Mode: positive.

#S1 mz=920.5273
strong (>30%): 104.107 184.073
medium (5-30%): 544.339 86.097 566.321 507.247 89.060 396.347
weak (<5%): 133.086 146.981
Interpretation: Small ions: 104.107 C5H14NO+, 89.060 C4H9O2+, 86.097 C5H12N+. Possible markers: 104.107 (choline). No confident formula. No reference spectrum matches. Elutes at 365 s.

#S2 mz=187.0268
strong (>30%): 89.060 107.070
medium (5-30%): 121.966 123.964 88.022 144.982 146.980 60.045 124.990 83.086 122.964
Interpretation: Best ion formula, uncertain: C4H11O6S+. Elutes at 365 s.
Fragment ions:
124.990 C2H5O4S+ (C2H6O2 lost)
107.070 C4H11O3+ (SO3 lost)
89.060 C4H9O2+ (H2O4S lost)

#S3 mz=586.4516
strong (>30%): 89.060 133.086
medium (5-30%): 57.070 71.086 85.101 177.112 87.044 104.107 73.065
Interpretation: Tentatively CCCCCCCCCCCOCCOCCOCCOCCOCCOCCOCCOCCOCCO or a related isomer (C29H60O10, [M+NH4]+). Class: Organooxygen compounds. Elutes at 363 s.
Fragment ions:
177.112 C8H17O4+
89.060 C4H9O2+
87.044 C4H7O2+
85.101 C6H13+
73.065 C4H9O+
71.086 C5H11+
57.070 C4H9+
Structure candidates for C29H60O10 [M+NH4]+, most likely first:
36% CCCCCCCCCCCOCCOCCOCCOCCOCCOCCOCCOCCOCCO
64% none of these

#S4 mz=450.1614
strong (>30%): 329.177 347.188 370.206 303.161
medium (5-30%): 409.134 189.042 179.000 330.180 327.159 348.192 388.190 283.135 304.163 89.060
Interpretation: Precursor loses SO3 to 370.206. Small ions: 89.060 C4H9O2+. No confident formula. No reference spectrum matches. Elutes at 358 s.

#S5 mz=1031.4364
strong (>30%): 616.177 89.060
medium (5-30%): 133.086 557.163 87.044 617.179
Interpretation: Small ions: 89.060 C4H9O2+, 87.044 C4H7O2+. Possible markers: 89.060 (polyethylene glycol unit). No confident formula. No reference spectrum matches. Elutes at 369 s.

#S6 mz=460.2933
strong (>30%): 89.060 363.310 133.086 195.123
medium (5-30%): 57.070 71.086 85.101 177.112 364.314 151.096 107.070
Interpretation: Tentatively CCCCCCCCCCCCOCCOCCOCCOCCOS(=O)(=O)O or a related isomer (C20H42O8S, [M+NH4]+). Class: Organic sulfuric acids and derivatives. Elutes at 372 s.
Fragment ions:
363.310 C20H43O5+ (H3NO3S lost)
195.123 C8H19O5+
177.112 C8H17O4+
151.096 C6H15O4+
107.070 C4H11O3+
89.060 C4H9O2+
85.101 C6H13+
71.086 C5H11+
57.070 C4H9+
Structure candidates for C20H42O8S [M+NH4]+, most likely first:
56% CCCCCCCCCCCCOCCOCCOCCOCCOS(=O)(=O)O
44% none of these

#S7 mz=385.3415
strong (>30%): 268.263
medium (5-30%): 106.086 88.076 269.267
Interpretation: Tentatively CCCCCCCCCCCCCC(=O)NCCC[N+](C)(C)CC(=O)OC or a related isomer (C22H45N2O3, [M]+). Class: Carboxylic acids and derivatives. Elutes at 364 s.
Fragment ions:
268.263 C17H34NO+
106.086 C4H12NO2+
88.076 C4H10NO+
Structure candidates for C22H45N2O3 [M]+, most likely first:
58% CCCCCCCCCCCCCC(=O)NCCC[N+](C)(C)CC(=O)OC
42% none of these

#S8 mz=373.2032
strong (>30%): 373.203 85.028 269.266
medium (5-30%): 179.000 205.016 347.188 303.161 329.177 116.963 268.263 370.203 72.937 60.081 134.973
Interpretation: Small ions: 85.028 C4H5O2+, 60.081 C3H10N+. Possible markers: 85.028 (the acylcarnitine marker). No confident formula. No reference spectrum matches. Elutes at 370 s.

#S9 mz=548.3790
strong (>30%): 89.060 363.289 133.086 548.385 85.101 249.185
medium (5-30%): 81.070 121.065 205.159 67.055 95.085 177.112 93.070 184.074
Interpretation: Small ions: 121.065 C8H9O+, 95.085 C7H11+, 93.070 C7H9+, 89.060 C4H9O2+, 85.101 C6H13+, 81.070 C6H9+, 67.055 C5H7+. Possible markers: 89.060 (polyethylene glycol unit). No confident formula. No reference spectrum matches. Elutes at 359 s.

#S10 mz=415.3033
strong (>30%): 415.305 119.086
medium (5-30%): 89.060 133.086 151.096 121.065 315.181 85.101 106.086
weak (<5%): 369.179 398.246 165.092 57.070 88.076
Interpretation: Small ions: 165.092 C10H13O2+, 121.065 C8H9O+, 119.086 C9H11+, 106.086 C4H12NO2+, 89.060 C4H9O2+, 88.076 C4H10NO+, 85.101 C6H13+, 57.070 C4H9+. Possible markers: 89.060 (polyethylene glycol unit). No confident formula. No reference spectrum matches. Elutes at 360 s.

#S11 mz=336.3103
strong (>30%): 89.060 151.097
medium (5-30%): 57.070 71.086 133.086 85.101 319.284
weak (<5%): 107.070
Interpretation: Tentatively Triethylene Glycol Monododecyl Ether, CCCCCCCCCCCCOCCOCCOCCO or a related isomer (C18H38O4, [M+NH4]+). Class: Organooxygen compounds. Elutes at 367 s.
Fragment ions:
319.284 C18H39O4+ (NH3 lost)
151.097 C6H15O4+
107.070 C4H11O3+
85.101 C6H13+
71.086 C5H11+
57.070 C4H9+
Structure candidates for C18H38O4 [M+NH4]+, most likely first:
53% Triethylene Glycol Monododecyl Ether, CCCCCCCCCCCCOCCOCCOCCO
3% 2-[2-[2-(10-methylundecoxy)ethoxy]ethoxy]ethanol, CC(C)CCCCCCCCCOCCOCCOCCO
44% none of these

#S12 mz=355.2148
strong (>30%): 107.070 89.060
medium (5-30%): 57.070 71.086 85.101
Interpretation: [M+H]+ of C16H34O6S; probably 2-(2-dodecoxyethoxy)ethyl hydrogen sulfate, CCCCCCCCCCCCOCCOCCOS(=O)(=O)O or a near isomer. Class: Organic sulfuric acids and derivatives. Elutes at 360 s.
Fragment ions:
107.070 C4H11O3+
89.060 C4H9O2+
85.101 C6H13+
71.086 C5H11+
57.070 C4H9+
Structure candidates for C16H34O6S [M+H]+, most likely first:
72% 2-(2-dodecoxyethoxy)ethyl hydrogen sulfate, CCCCCCCCCCCCOCCOCCOS(=O)(=O)O
28% none of these

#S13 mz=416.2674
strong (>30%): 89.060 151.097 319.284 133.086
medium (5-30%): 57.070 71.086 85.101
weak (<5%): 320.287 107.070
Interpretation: Tentatively 2-[2-(2-dodecoxyethoxy)ethoxy]ethyl hydrogen sulfate, CCCCCCCCCCCCOCCOCCOCCOS(=O)(=O)O or a related isomer (C18H38O7S, [M+NH4]+). Class: Organic sulfuric acids and derivatives. Elutes at 367 s.
Fragment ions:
319.284 C18H39O4+ (H3NO3S lost)
151.097 C6H15O4+
107.070 C4H11O3+
89.060 C4H9O2+
85.101 C6H13+
71.086 C5H11+
57.070 C4H9+
Structure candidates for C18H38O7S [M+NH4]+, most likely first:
70% 2-[2-(2-dodecoxyethoxy)ethoxy]ethyl hydrogen sulfate, CCCCCCCCCCCCOCCOCCOCCOS(=O)(=O)O
30% none of these

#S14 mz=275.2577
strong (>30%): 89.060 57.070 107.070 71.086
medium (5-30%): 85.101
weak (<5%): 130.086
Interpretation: Tentatively 2-(2-dodecoxyethoxy)ethanol, CCCCCCCCCCCCOCCOCCO or a related isomer (C16H34O3, [M+H]+). Class: Organooxygen compounds. Elutes at 360 s.
Fragment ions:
107.070 C4H11O3+
85.101 C6H13+
71.086 C5H11+
57.070 C4H9+
Structure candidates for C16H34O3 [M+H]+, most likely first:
68% 2-(2-dodecoxyethoxy)ethanol, CCCCCCCCCCCCOCCOCCO
3% 3-dodecoxy-2-methoxypropan-1-ol, CCCCCCCCCCCCOCC(CO)OC
29% none of these

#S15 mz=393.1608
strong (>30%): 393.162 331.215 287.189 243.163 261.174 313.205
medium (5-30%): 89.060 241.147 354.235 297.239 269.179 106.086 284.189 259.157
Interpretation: Precursor loses SO3 to 313.205. Small ions: 106.086 C4H12NO2+, 89.060 C4H9O2+. Possible markers: 89.060 (polyethylene glycol unit). No confident formula. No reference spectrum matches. Elutes at 362 s.

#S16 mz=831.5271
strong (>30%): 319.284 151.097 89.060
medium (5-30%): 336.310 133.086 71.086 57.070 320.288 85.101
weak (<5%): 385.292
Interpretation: Small ions: 151.097 C6H15O4+, 89.060 C4H9O2+, 85.101 C6H13+, 71.086 C5H11+, 57.070 C4H9+. Possible markers: 89.060 (polyethylene glycol unit). No confident formula. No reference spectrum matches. Elutes at 370 s.

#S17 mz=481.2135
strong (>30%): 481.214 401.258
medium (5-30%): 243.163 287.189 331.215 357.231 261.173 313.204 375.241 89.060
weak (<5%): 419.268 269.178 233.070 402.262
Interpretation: Precursor loses SO3 to 401.258. Small ions: 89.060 C4H9O2+. No confident formula. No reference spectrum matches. Elutes at 372 s.

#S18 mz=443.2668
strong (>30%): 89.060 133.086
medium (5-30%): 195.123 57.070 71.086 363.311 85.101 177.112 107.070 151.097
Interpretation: [M+H]+ of C20H42O8S; probably CCCCCCCCCCCCOCCOCCOCCOCCOS(=O)(=O)O or a near isomer. Class: Organic sulfuric acids and derivatives. Elutes at 372 s.
Fragment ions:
363.311 C20H43O5+ (SO3 lost)
195.123 C8H19O5+
177.112 C8H17O4+
151.097 C6H15O4+
107.070 C4H11O3+
89.060 C4H9O2+
85.101 C6H13+
71.086 C5H11+
57.070 C4H9+
Structure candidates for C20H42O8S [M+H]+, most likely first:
72% CCCCCCCCCCCCOCCOCCOCCOCCOS(=O)(=O)O
28% none of these

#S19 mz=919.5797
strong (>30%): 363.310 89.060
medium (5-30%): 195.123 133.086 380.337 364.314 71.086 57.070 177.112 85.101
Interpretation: Small ions: 89.060 C4H9O2+, 85.101 C6H13+, 71.086 C5H11+, 57.070 C4H9+. Possible markers: 89.060 (polyethylene glycol unit). No confident formula. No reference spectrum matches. Elutes at 373 s.

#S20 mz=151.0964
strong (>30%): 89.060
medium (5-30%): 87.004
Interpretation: [M+H]+ of C6H14O4, probably Triethylene glycol, OCCOCCOCCO. Class: Organooxygen compounds. Elutes at 367 s.
Fragment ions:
89.060 C4H9O2+ (piece *CCOCCO)
Structure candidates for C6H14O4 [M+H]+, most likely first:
79% Triethylene glycol, OCCOCCOCCO
21% none of these

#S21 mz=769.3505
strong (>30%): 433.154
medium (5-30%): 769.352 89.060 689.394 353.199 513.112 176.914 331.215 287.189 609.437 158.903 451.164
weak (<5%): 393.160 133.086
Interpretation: Precursor loses SO3 to 689.394. Small ions: 89.060 C4H9O2+. No confident formula. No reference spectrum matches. Elutes at 361 s.

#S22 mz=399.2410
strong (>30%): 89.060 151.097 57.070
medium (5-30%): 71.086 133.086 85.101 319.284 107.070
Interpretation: Tentatively 2-[2-(2-dodecoxyethoxy)ethoxy]ethyl hydrogen sulfate, CCCCCCCCCCCCOCCOCCOCCOS(=O)(=O)O or a related isomer (C18H38O7S, [M+H]+). Class: Organic sulfuric acids and derivatives. Elutes at 367 s.
Fragment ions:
319.284 C18H39O4+ (SO3 lost)
151.097 C6H15O4+
107.070 C4H11O3+
89.060 C4H9O2+
85.101 C6H13+
71.086 C5H11+
57.070 C4H9+
Structure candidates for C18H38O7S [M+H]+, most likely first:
60% 2-[2-(2-dodecoxyethoxy)ethoxy]ethyl hydrogen sulfate, CCCCCCCCCCCCOCCOCCOCCOS(=O)(=O)O
40% none of these

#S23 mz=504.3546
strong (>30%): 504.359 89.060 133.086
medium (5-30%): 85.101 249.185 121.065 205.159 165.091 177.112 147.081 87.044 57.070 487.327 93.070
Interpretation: Small ions: 121.065 C8H9O+, 93.070 C7H9+, 89.060 C4H9O2+, 87.044 C4H7O2+, 85.101 C6H13+, 57.070 C4H9+. Possible markers: 89.060 (polyethylene glycol unit). Ranked ion formulas (unconfirmed): C26H50NO8+, score 0.41. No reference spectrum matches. Elutes at 359 s.

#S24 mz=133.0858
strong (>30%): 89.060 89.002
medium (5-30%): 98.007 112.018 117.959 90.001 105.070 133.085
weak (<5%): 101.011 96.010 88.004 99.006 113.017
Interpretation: Composition C6H13O3+; not identified further. This ion alone may not settle the call. Much of the strong signal is not assigned to this ion. Elutes at 369 s.

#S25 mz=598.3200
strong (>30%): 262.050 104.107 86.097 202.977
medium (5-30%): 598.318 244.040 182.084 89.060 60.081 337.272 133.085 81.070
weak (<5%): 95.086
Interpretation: Small ions: 104.107 C5H14NO+, 89.060 C4H9O2+, 86.097 C5H12N+, 81.070 C6H9+, 60.081 C3H10N+. Possible markers: 104.107 (choline). No confident formula. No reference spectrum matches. Elutes at 363 s.

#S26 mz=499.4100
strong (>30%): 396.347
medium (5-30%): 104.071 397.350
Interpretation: Small ions: 104.071 C4H10NO2+. Ranked ion formulas (unconfirmed): C28H55N2O5+, score 0.44. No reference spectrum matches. Elutes at 365 s.

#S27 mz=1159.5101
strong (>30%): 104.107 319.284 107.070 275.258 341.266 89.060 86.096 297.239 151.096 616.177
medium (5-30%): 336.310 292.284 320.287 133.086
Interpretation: Small ions: 107.070 C4H11O3+, 104.107 C5H14NO+, 89.060 C4H9O2+, 86.096 C5H12N+. Possible markers: 104.107 (choline), 89.060 (polyethylene glycol unit), 86.096 (leucine or isoleucine immonium). No confident formula. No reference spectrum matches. Elutes at 364 s.

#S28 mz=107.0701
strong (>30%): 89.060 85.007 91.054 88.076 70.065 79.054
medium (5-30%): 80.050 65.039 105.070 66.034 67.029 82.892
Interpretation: Precursor loses H2O to 89.060. Small ions: 89.060 C4H9O2+, 70.065 C4H8N+. Possible markers: 89.060 (polyethylene glycol unit), 70.065 (proline immonium). No confident formula. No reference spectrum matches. Elutes at 365 s.

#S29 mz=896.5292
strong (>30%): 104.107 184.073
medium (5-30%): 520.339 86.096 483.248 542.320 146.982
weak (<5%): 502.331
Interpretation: Small ions: 104.107 C5H14NO+, 86.096 C5H12N+. Possible markers: 104.107 (choline). No confident formula. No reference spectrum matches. Elutes at 364 s.

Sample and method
Source: Mus musculus
MS platform: Q Exactive
Treatment: control (no sleep deprivation)
Method: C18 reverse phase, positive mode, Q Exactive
Material: serum
Extract: methanol-water (4:1)
Strain: C57BL/6N
Health: healthy
Title: ONR Primary - plasma
Tags: sleep, GNPS, plasma, metabolomics
MassIVE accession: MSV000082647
